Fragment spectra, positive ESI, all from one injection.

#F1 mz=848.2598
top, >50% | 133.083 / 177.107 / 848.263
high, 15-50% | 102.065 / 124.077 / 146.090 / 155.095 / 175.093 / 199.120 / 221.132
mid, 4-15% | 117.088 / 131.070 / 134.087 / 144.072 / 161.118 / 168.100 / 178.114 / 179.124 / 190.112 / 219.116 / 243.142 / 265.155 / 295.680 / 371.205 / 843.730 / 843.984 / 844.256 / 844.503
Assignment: Low-mass fragments fit 161.118 C8H17O3+, 102.065 C3H8N3O+. No confident formula. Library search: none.

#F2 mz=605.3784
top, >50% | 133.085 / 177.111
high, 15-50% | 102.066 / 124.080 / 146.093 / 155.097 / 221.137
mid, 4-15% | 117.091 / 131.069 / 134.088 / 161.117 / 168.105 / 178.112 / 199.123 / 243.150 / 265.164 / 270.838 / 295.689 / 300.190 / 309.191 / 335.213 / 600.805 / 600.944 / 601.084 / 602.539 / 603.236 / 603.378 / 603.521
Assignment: Low-mass fragments fit 161.117 C8H17O3+, 117.091 C6H13O2+. No confident formula. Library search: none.

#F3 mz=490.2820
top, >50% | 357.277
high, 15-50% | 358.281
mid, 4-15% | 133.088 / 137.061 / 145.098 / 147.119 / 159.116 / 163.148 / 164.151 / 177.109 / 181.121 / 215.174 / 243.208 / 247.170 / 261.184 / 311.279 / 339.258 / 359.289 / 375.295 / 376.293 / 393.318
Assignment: Low-mass fragments fit 163.148 C12H19+, 159.116 C12H15+. No confident formula. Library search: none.

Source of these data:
Organism or sample type: Homo sapiens
MS platform: maXis
Study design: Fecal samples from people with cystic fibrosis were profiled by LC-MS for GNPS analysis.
Clinical group: cystic fibrosis
Material: feces
Data set: CF Fecal study
Accession: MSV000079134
